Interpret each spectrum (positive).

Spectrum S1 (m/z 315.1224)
[271.2050, 1%] / [150.0629, 12%] / [149.0596, 100%] = C9H9O2+ / [106.0371, 2%] / [105.0338, 19%] = C7H5O+ / [95.0495, 1%]
ID: Likely Diethylene glycol dibenzoate, O=C(OCCOCCOC(=O)c1ccccc1)c1ccccc1 or a close isomer (C18H18O5, [M+H]+). Elutes at 307 s.
Chance of each structure for C18H18O5 [M+H]+: Diethylene glycol dibenzoate, O=C(OCCOCCOC(=O)c1ccccc1)c1ccccc1, p=42%; something else, p=58%

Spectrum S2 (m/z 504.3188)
[408.3396, 20%] / [407.3362, 67%] = C22H47O6+ (loss of H3NO3S) / [257.2473, 6%] = C16H33O2+ / [239.1486, 19%] = C10H23O6+ / [177.1120, 16%] = C8H17O4+ / [133.0859, 62%] = C6H13O3+ / [90.0635, 5%] / [89.0602, 100%] = C4H9O2+
[87.0445, 5%] = C4H7O2+ / [85.1017, 18%] = C6H13+
ID: Likely C12-alkyl-5-ethoxy-sulfate, CCCCCCCCCCCCOCCOCCOCCOCCOCCOS(=O)(=O)O or a close isomer (C22H46O9S, [M+NH4]+). Likely class: Organic sulfuric acids and derivatives. Elutes at 327 s.
Chance of each structure for C22H46O9S [M+NH4]+: C12-alkyl-5-ethoxy-sulfate, CCCCCCCCCCCCOCCOCCOCCOCCOCCOS(=O)(=O)O, p=73%; something else, p=27%

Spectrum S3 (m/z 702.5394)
[227.1274, 16%] = C12H19O4+ / [189.1123, 10%] = C9H17O4+ / [177.1120, 19%] = C8H17O4+ / [133.0859, 60%] = C6H13O3+ / [125.0962, 13%] / [117.0912, 20%] = C6H13O2+ / [97.1016, 11%] = C7H13+ / [89.0602, 100%] = C4H9O2+
[87.0446, 13%] = C4H7O2+ / [85.1017, 19%] = C6H13+
ID: Ion C35H76NO12+, likely [M+NH4]+ of C35H72O12; structure open. Elutes at 339 s.
Chance of each structure for C35H72O12 [M+NH4]+: CCCCCCCCCCCCCOCCOCCOCCOCCOCCOCCOCCOCCOCCOCCOCCO, p=47%; CC(C)CCCCCCCCCCOCCOCCOCCOCCOCCOCCOCCOCCOCCOCCOCCO, p=4%; something else, p=49%

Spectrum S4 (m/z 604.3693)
[569.3309, 23%] = C30H49O10+ (loss of H2O + NH3) / [415.2318, 26%] = C21H35O8+ / [400.2408, 14%] / [399.2372, 47%] = C21H35O7+ / [397.2217, 30%] = C21H33O7+ / [227.1276, 100%] = C12H19O4+ / [189.1120, 55%] = C9H17O4+ / [125.0962, 52%]
[109.1014, 25%] = C8H13+ / [97.1016, 32%] = C7H13+
ID: Ion formula probably C30H54NO11+. Elutes at 307 s.

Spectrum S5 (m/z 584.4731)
[567.4465, 8%] = C30H63O9+ (loss of NH3) / [371.2270, 6%] = C16H35O9+ / [285.2784, 7%] = C18H37O2+ / [177.1120, 20%] = C8H17O4+ / [133.0859, 59%] = C6H13O3+ / [117.0911, 6%] = C6H13O2+ / [97.1015, 5%] = C7H13+ / [89.0602, 100%] = C4H9O2+
[87.0445, 6%] = C4H7O2+ / [85.1017, 16%] = C6H13+
ID: Tentatively CCCCCCCCCCCCCCOCCOCCOCCOCCOCCOCCOCCOCCO or a related isomer (C30H62O9, [M+NH4]+). Likely class: Organooxygen compounds. Elutes at 348 s.
Chance of each structure for C30H62O9 [M+NH4]+: CCCCCCCCCCCCCCOCCOCCOCCOCCOCCOCCOCCOCCO, p=65%; something else, p=35%

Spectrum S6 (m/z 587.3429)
[399.2377, 40%] = C21H35O7+ / [397.2213, 20%] = C21H33O7+ / [227.1275, 100%] = C12H19O4+ / [189.1120, 63%] = C9H17O4+ / [125.0962, 74%] / [109.1015, 39%] = C8H13+ / [107.0858, 28%] = C8H11+ / [97.1016, 43%] = C7H13+
[83.0861, 25%] = C6H11+ / [81.0704, 22%] = C6H9+
ID: Ion formula probably C30H51O11+. Elutes at 301 s.

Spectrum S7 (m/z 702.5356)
[702.5357, 4%] = C35H76NO12+ precursor / [221.1380, 5%] = C10H21O5+ / [183.2105, 4%] = C13H27+ / [177.1120, 22%] = C8H17O4+ / [133.0859, 63%] = C6H13O3+ / [117.0912, 9%] = C6H13O2+ / [90.0635, 5%] / [89.0602, 100%] = C4H9O2+
[87.0445, 10%] = C4H7O2+ / [85.1017, 21%] = C6H13+
ID: Ion C35H76NO12+, likely [M+NH4]+ of C35H72O12; structure open. Likely class: Organooxygen compounds. Elutes at 334 s.
Chance of each structure for C35H72O12 [M+NH4]+: CCCCCCCCCCCCCOCCOCCOCCOCCOCCOCCOCCOCCOCCOCCOCCO, p=47%; CC(C)CCCCCCCCCCOCCOCCOCCOCCOCCOCCOCCOCCOCCOCCOCCO, p=4%; something else, p=49%

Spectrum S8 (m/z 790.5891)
[271.2622, 4%] / [177.1120, 19%] = C8H17O4+ / [134.0894, 4%] / [133.0859, 60%] = C6H13O3+ / [131.0704, 4%] / [117.0912, 12%] = C6H13O2+ / [90.0635, 4%] / [89.0602, 100%] = C4H9O2+
[87.0445, 16%] = C4H7O2+ / [85.1017, 17%] = C6H13+
ID: Ion C39H84NO14+, likely [M+NH4]+ of C39H80O14; structure open. Elutes at 336 s.
Chance of each structure for C39H80O14 [M+NH4]+: CCCCCCCCCCCCCOCCOCCOCCOCCOCCOCCOCCOCCOCCOCCOCCOCCOCCO, p=45%; CC(C)CCCCCCCCCCOCCOCCOCCOCCOCCOCCOCCOCCOCCOCCOCCOCCOCCO, p=5%; something else, p=50%

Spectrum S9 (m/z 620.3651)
[415.2326, 36%] = C21H35O8+ / [397.2216, 28%] = C21H33O7+ / [227.1276, 100%] = C12H19O4+ / [189.1120, 67%] = C9H17O4+ / [153.0911, 23%] = C9H13O2+ / [125.0963, 74%] / [109.1015, 30%] = C8H13+ / [107.0859, 27%] = C8H11+
[97.1016, 40%] = C7H13+ / [95.0870, 23%]
ID: Ion formula probably C30H54NO12+. Elutes at 299 s.

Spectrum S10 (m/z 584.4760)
[567.4460, 8%] = C30H63O9+ (loss of NH3) / [371.2274, 13%] = C16H35O9+ / [177.1121, 21%] = C8H17O4+ / [134.0892, 5%] / [133.0860, 66%] = C6H13O3+ / [117.0912, 8%] = C6H13O2+ / [97.1016, 5%] = C7H13+ / [89.0602, 100%] = C4H9O2+
[87.0446, 11%] = C4H7O2+ / [85.1017, 20%] = C6H13+
ID: Tentatively CCCCCCCCCCCCCCOCCOCCOCCOCCOCCOCCOCCOCCO or a related isomer (C30H62O9, [M+NH4]+). Likely class: Organooxygen compounds. Elutes at 342 s.
Chance of each structure for C30H62O9 [M+NH4]+: CCCCCCCCCCCCCCOCCOCCOCCOCCOCCOCCOCCOCCO, p=64%; something else, p=36%

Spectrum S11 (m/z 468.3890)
[452.3665, 6%] / [451.3626, 18%] = C24H51O7+ (loss of NH3) / [283.1747, 14%] = C12H27O7+ / [257.2472, 7%] = C16H33O2+ / [177.1120, 16%] / [133.0859, 51%] / [97.1016, 4%] = C7H13+ / [90.0635, 4%]
[89.0602, 100%] / [85.1017, 17%] = C6H13+
ID: Ion C24H54NO7+, likely [M+NH4]+ of C24H50O7; structure open. Likely class: Organooxygen compounds. Elutes at 325 s.
Chance of each structure for C24H50O7 [M+NH4]+: Hexaethylene glycol monododecyl ether, CCCCCCCCCCCCOCCOCCOCCOCCOCCOCCO, p=38%; CCCCCCCCCCC(C)OCCOCCOCCOCCOCCOCCO (in silico), p=5%; something else, p=57%

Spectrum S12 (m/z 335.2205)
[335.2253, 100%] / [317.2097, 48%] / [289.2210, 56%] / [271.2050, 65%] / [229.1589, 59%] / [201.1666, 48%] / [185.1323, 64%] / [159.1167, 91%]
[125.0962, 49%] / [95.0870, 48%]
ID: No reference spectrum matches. Candidate ion formulas, none certain: C20H31O4+, score 0.64. If C20H31O4+: main product ions: 271.2050 C19H27O+, 229.1589 C16H21O+, 185.1323 C14H17+, 159.1167 C12H15+. Losses from the precursor: H2O to 317.2097, CH2O2 + H2O to 271.2050. Elutes at 281 s.

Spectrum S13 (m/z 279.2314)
[135.1168, 35%] = C10H15+ / [133.1012, 35%] = C10H13+ / [121.1013, 41%] = C9H13+ / [109.1015, 56%] = C8H13+ / [107.0858, 43%] = C8H11+ / [97.1016, 36%] = C7H13+ / [95.0859, 100%] = C7H11+ / [93.0704, 44%] = C7H9+
[83.0861, 44%] = C6H11+ / [81.0704, 85%] = C6H9+
ID: Probably FA 18:3, C18H30O2, as [M+H]+. Elutes at 306 s.

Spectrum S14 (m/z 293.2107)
[293.2110, 100%] = C18H29O3+ precursor / [277.2207, 26%] / [151.1117, 23%] = C10H15O+ / [133.1030, 19%] / [119.0858, 17%] = C9H11+ / [109.1015, 22%] = C8H13+ / [107.0859, 25%] = C8H11+ / [95.0859, 28%] = C7H11+
[93.0704, 20%] = C7H9+ / [81.0704, 29%] = C6H9+
ID: Ion C18H29O3+, likely [M+H]+ of C18H28O3; structure open. Likely class: Fatty Acyls. Elutes at 303 s.

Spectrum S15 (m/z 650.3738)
[445.2428, 34%] = C22H37O9+ / [427.2317, 31%] = C22H35O8+ / [415.2330, 25%] = C21H35O8+ / [399.2378, 19%] = C21H35O7+ / [397.2218, 20%] = C21H33O7+ / [227.1276, 100%] = C12H19O4+ / [189.1120, 59%] = C9H17O4+ / [125.0962, 53%]
[109.1015, 21%] = C8H13+ / [97.1016, 32%] = C7H13+
ID: Ion formula probably C31H56NO13+. Elutes at 284 s.

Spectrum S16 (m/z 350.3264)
[335.2938, 6%] / [333.3005, 13%] = C19H41O4+ (loss of NH3) / [152.0997, 9%] / [151.0964, 98%] = C6H15O4+ / [133.0859, 24%] / [107.0705, 7%] = C4H11O3+ / [95.0859, 6%] = C7H11+ / [90.0635, 5%]
[89.0602, 100%] / [85.1017, 19%] = C6H13+
ID: Tentatively 2-[2-(2-tridecoxyethoxy)ethoxy]ethanol, CCCCCCCCCCCCCOCCOCCOCCO or a related isomer (C19H40O4, [M+NH4]+). Likely class: Organooxygen compounds. Elutes at 341 s.
Chance of each structure for C19H40O4 [M+NH4]+: 2-[2-(2-tridecoxyethoxy)ethoxy]ethanol, CCCCCCCCCCCCCOCCOCCOCCO, p=55%; 2-[2-[2-(11-methyldodecoxy)ethoxy]ethoxy]ethanol, CC(C)CCCCCCCCCCOCCOCCOCCO, p=7%; something else, p=38%

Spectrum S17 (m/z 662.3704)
[415.2336, 19%] = C21H35O8+ / [227.1276, 100%] = C12H19O4+ / [189.1121, 56%] = C9H17O4+ / [125.0962, 61%] / [121.1014, 22%] = C9H13+ / [109.1016, 20%] = C8H13+ / [107.0859, 28%] = C8H11+ / [97.1016, 35%] = C7H13+
[95.0860, 22%] = C7H11+ / [81.0705, 19%] = C6H9+
ID: Ion formula probably C32H56NO13+. This scan alone may not settle the call. Elutes at 297 s.

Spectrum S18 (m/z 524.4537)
[524.4516, 21%] = C28H62NO7+ precursor / [509.4035, 8%] / [480.3959, 8%] / [479.3936, 21%] = C26H55O7+ (loss of C2H7N) / [283.1750, 16%] = C12H27O7+ / [177.1121, 23%] / [133.0860, 61%] / [89.0602, 100%]
[87.0445, 15%] = C4H7O2+ / [85.1017, 16%] = C6H13+
ID: Ion C28H62NO7+, likely [M+NH4]+ of C28H58O7; structure open. Elutes at 347 s.
Chance of each structure for C28H58O7 [M+NH4]+: CCCCCCCCCCCCCCCCOCCOCCOCCOCCOCCOCCO, p=50%; something else, p=50%

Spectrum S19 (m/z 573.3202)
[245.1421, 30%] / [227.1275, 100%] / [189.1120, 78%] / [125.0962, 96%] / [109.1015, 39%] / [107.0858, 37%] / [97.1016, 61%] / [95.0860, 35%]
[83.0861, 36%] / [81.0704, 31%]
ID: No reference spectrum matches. Candidate ion formulas, none certain: C28H49N2O8S+, score 0.16. Small ions: 109.1015 C8H13+, 107.0858 C8H11+, 97.1016 C7H13+, 95.0860 C7H11+, 83.0861 C6H11+, 81.0704 C6H9+. Elutes at 303 s.

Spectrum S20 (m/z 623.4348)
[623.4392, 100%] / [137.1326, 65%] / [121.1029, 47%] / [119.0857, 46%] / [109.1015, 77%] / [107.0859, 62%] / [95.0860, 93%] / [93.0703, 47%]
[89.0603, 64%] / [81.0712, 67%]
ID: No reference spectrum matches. No formula scored well. Small ions: 137.1326 C10H17+, 119.0857 C9H11+, 109.1015 C8H13+, 107.0859 C8H11+, 95.0860 C7H11+, 93.0703 C7H9+, 89.0603 C4H9O2+. Often a marker: 89.0603 (polyethylene glycol unit); isomers are possible. Elutes at 339 s.

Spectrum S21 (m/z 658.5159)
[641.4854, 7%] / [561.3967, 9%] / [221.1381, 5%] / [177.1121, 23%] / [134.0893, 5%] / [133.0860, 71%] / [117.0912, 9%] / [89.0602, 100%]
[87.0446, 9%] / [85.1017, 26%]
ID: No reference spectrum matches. No formula scored well. Small ions: 117.0912 C6H13O2+, 89.0602 C4H9O2+, 87.0446 C4H7O2+, 85.1017 C6H13+. Often a marker: 89.0602 (polyethylene glycol unit); isomers are possible. Elutes at 329 s.

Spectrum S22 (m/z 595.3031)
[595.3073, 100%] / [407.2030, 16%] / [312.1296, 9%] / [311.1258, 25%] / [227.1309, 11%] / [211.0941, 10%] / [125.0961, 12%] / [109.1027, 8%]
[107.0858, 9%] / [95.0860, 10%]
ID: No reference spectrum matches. No formula scored well. Small ions: 107.0858 C8H11+, 95.0860 C7H11+. Elutes at 299 s.

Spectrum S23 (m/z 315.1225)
[150.0626, 12%] / [149.0594, 100%] = C9H9O2+ / [106.0369, 2%] / [105.0337, 21%] = C7H5O+ / [95.0494, 1%]
ID: Likely Diethylene glycol dibenzoate, O=C(OCCOCCOC(=O)c1ccccc1)c1ccccc1 or a close isomer (C18H18O5, [M+H]+). Elutes at 301 s.
Chance of each structure for C18H18O5 [M+H]+: Diethylene glycol dibenzoate, O=C(OCCOCCOC(=O)c1ccccc1)c1ccccc1, p=42%; something else, p=58%

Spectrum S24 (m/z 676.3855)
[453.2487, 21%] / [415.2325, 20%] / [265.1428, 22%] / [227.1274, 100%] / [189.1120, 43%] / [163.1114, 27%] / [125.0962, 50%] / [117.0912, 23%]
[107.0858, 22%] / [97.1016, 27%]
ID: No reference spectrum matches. Candidate ion formulas, none certain: C40H54NO8+, score 0.26. Small ions: 117.0912 C6H13O2+, 107.0858 C8H11+, 97.1016 C7H13+. Elutes at 287 s.

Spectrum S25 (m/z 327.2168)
[189.1121, 17%] = C9H17O4+ / [175.0964, 22%] = C8H15O4+ / [174.9921, 15%] / [125.0961, 20%] / [111.0808, 15%] = C7H11O+ / [107.0858, 11%] = C8H11+ / [98.9846, 100%] / [97.1016, 15%] = C7H13+
[83.0861, 26%] = C6H11+ / [81.0705, 12%] = C6H9+
ID: Ion formula probably C18H31O5+. This scan alone may not settle the call. Elutes at 286 s.

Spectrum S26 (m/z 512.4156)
[496.3923, 5%] / [495.3888, 13%] = C26H55O8+ (loss of NH3) / [327.2008, 9%] = C14H31O8+ / [301.2733, 5%] / [257.2470, 7%] = C16H33O2+ / [177.1120, 17%] = C8H17O4+ / [133.0859, 56%] = C6H13O3+ / [117.0912, 7%] = C6H13O2+
[89.0602, 100%] = C4H9O2+ / [85.1017, 17%] = C6H13+
ID: Likely Dodecylheptaglycol, CCCCCCCCCCCCOCCOCCOCCOCCOCCOCCOCCO or a close isomer (C26H54O8, [M+NH4]+). Likely class: Organooxygen compounds. Elutes at 332 s.
Chance of each structure for C26H54O8 [M+NH4]+: Dodecylheptaglycol, CCCCCCCCCCCCOCCOCCOCCOCCOCCOCCOCCO, p=70%; something else, p=30%

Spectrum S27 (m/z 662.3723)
[609.3252, 20%] = C32H49O11+ (loss of 2 H2O + NH3) / [439.2326, 20%] = C23H35O8+ / [227.1274, 100%] = C12H19O4+ / [213.1152, 34%] = C14H15NO+• / [189.1120, 41%] = C9H17O4+ / [125.0962, 47%] / [107.0859, 25%] = C8H11+ / [97.1026, 27%]
[95.0870, 19%] / [83.0861, 22%] = C6H11+
ID: Ion formula probably C32H56NO13+. This scan alone may not settle the call. Elutes at 288 s.

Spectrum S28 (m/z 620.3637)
[415.2303, 35%] / [227.1273, 100%] = C12H19O4+ / [189.1120, 73%] = C9H17O4+ / [125.0962, 92%] / [123.0805, 29%] / [109.1013, 31%] = C8H13+ / [107.0858, 37%] = C8H11+ / [97.1026, 46%]
[95.0871, 35%] / [83.0869, 34%]
ID: Ion formula probably C30H54NO12+. Elutes at 285 s.

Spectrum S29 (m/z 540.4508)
[523.4216, 8%] = C28H59O8+ (loss of NH3) / [327.2009, 24%] = C14H31O8+ / [209.1170, 6%] = C12H17O3+ / [177.1121, 20%] / [133.0860, 72%] / [117.0912, 5%] = C6H13O2+ / [101.0601, 11%] = C5H9O2+ / [89.0602, 100%]
[87.0445, 6%] = C4H7O2+ / [85.1017, 17%] = C6H13+
ID: Tentatively CCCCCCCCCCCCCCOCCOCCOCCOCCOCCOCCOCCO or a related isomer (C28H58O8, [M+NH4]+). Likely class: Organooxygen compounds. Elutes at 343 s.
Chance of each structure for C28H58O8 [M+NH4]+: CCCCCCCCCCCCCCOCCOCCOCCOCCOCCOCCOCCO, p=51%; something else, p=49%

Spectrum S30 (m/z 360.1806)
[164.0784, 13%] / [163.0751, 100%] = C10H11O2+ / [106.0496, 1%] / [106.0370, 4%] / [105.0337, 47%] = C7H5O+ / [95.0495, 1%]
ID: [M+NH4]+ of C20H22O5; best candidate, uncertain: Di(propylene glycol) dibenzoate, CC(COCC(C)OC(=O)c1ccccc1)OC(=O)c1ccccc1. Likely class: Benzene and substituted derivatives. Elutes at 318 s.
Chance of each structure for C20H22O5 [M+NH4]+: Di(propylene glycol) dibenzoate, CC(COCC(C)OC(=O)c1ccccc1)OC(=O)c1ccccc1, p=63%; 2-(2-benzoyloxypropoxy)propyl benzoate, CC(COC(=O)c1ccccc1)OCC(C)OC(=O)c1ccccc1, p=14%; 2-(1-benzoyloxypropan-2-yloxy)propyl benzoate, CC(COC(=O)c1ccccc1)OC(C)COC(=O)c1ccccc1, p=6%; 3-(3-benzoyloxypropoxy)propyl benzoate, O=C(OCCCOCCCOC(=O)c1ccccc1)c1ccccc1, p=4%; something else, p=13%

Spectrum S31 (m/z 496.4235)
[480.3983, 5%] / [479.3944, 13%] = C26H55O7+ (loss of NH3) / [284.1781, 6%] / [283.1749, 32%] = C12H27O7+ / [177.1120, 18%] / [134.0893, 5%] / [133.0860, 65%] / [89.0602, 100%]
[87.0445, 5%] = C4H7O2+ / [85.1017, 18%] = C6H13+
ID: Ion C26H58NO7+, likely [M+NH4]+ of C26H54O7; structure open. This scan alone may not settle the call. Elutes at 343 s.
Chance of each structure for C26H54O7 [M+NH4]+: 3,6,9,12,15,18-Hexaoxadotriacontan-1-ol, CCCCCCCCCCCCCCOCCOCCOCCOCCOCCOCCO, p=25%; CCCCCCCCCCCCC(C)OCCOCCOCCOCCOCCOCCO (in silico), p=5%; something else, p=70%

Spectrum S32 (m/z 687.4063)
[591.4071, 16%] / [255.1378, 11%] = C17H19O2+ / [227.2002, 100%] = C14H27O2+ / [189.1145, 8%] = C10H13N4+ / [133.0859, 27%] / [125.0961, 11%] / [109.1015, 10%] = C8H13+ / [107.0858, 12%] = C8H11+
[95.0859, 11%] = C7H11+ / [89.0602, 35%]
ID: Ion formula probably C35H55N6O8+. This spectrum alone may not be enough to confirm it. Elutes at 313 s.

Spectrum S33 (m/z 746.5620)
[746.5651, 4%] = C37H80NO13+ precursor / [221.1381, 4%] = C10H21O5+ / [177.1120, 21%] = C8H17O4+ / [133.0860, 62%] = C6H13O3+ / [131.0703, 4%] = C6H11O3+ / [117.0912, 9%] = C6H13O2+ / [90.0634, 4%] / [89.0602, 100%] = C4H9O2+
[87.0446, 12%] = C4H7O2+ / [85.1017, 19%] = C6H13+
ID: Tentatively CCCCCCCCCCCCCOCCOCCOCCOCCOCCOCCOCCOCCOCCOCCOCCOCCO or a related isomer (C37H76O13, [M+NH4]+). Elutes at 334 s.
Chance of each structure for C37H76O13 [M+NH4]+: CCCCCCCCCCCCCOCCOCCOCCOCCOCCOCCOCCOCCOCCOCCOCCOCCO, p=37%; CC(C)CCCCCCCCCCOCCOCCOCCOCCOCCOCCOCCOCCOCCOCCOCCOCCO, p=4%; something else, p=59%

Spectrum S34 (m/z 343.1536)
[240.2317, 2%] / [164.0785, 13%] / [163.0751, 100%] = C10H11O2+ / [106.0370, 6%] / [105.0337, 70%] = C7H5O+ / [95.0495, 2%]
ID: [M+H]+ of C20H22O5; best candidate, uncertain: Di(propylene glycol) dibenzoate, CC(COCC(C)OC(=O)c1ccccc1)OC(=O)c1ccccc1. Likely class: Benzene and substituted derivatives. Elutes at 323 s.
Chance of each structure for C20H22O5 [M+H]+: Di(propylene glycol) dibenzoate, CC(COCC(C)OC(=O)c1ccccc1)OC(=O)c1ccccc1, p=61%; 2-(2-benzoyloxypropoxy)propyl benzoate, CC(COC(=O)c1ccccc1)OCC(C)OC(=O)c1ccccc1, p=11%; 3-(3-benzoyloxypropoxy)propyl benzoate, O=C(OCCCOCCCOC(=O)c1ccccc1)c1ccccc1, p=10%; 2-(1-benzoyloxypropan-2-yloxy)propyl benzoate, CC(COC(=O)c1ccccc1)OC(C)COC(=O)c1ccccc1, p=9%; something else, p=9%

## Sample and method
Listed for the study as a whole: Homo sapiens, environmental samples
Mass spectrometer: Orbitrap (Q-Exactive)
Study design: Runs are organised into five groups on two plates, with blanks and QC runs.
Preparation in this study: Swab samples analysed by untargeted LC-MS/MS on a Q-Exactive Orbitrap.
Sample: material: swab
